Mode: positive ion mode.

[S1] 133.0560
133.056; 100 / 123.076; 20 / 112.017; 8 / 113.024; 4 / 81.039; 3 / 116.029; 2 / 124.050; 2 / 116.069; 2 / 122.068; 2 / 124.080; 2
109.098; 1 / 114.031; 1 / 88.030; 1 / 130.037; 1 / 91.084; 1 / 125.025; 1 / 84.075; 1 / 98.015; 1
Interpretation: Losses from the precursor: NH3 to 116.029. Eluted at 0.2 min.

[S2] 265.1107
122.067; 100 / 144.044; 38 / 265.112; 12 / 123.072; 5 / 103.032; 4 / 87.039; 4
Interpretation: Best ion formula, uncertain: C12H17N4OS+. Much of the strong signal is not assigned to this ion. Eluted at 0.2 min.

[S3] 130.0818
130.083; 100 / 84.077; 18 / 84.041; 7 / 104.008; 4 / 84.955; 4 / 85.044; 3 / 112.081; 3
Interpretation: Losses from the precursor: CH2O2 to 84.077, C2H6O to 84.041. Eluted at 0.3 min.

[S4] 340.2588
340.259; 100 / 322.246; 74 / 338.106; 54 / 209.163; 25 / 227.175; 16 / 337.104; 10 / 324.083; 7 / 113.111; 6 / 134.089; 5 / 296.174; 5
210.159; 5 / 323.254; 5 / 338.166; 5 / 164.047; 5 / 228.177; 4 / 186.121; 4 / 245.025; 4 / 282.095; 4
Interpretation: Losses from the precursor: H2O to 322.246. Eluted at 2.4 min.

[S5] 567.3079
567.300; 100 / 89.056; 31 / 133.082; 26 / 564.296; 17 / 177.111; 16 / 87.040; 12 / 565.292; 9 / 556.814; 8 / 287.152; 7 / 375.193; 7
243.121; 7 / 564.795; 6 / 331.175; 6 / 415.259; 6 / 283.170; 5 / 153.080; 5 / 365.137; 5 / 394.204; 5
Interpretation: No annotation. Eluted at 2.8 min.

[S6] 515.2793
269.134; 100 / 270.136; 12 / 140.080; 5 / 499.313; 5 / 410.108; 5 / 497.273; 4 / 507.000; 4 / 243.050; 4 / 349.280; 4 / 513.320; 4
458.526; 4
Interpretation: [2M+Na]+ of C12H22O5; best candidate, uncertain: dibutyl (s)-malate, CCCCOC(=O)CC(O)C(=O)OCCCC. Another ion of the same compound would help confirm this. Eluted at 3.8 min.
Annotated peaks: 497.273 C24H42NaO9+ (loss of H2O); 243.050 C10H11O7+

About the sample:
Organism: Homo sapiens
Instrument: maXis
Material: feces
Clinical group: healthy
Dataset: DrugMetabolism
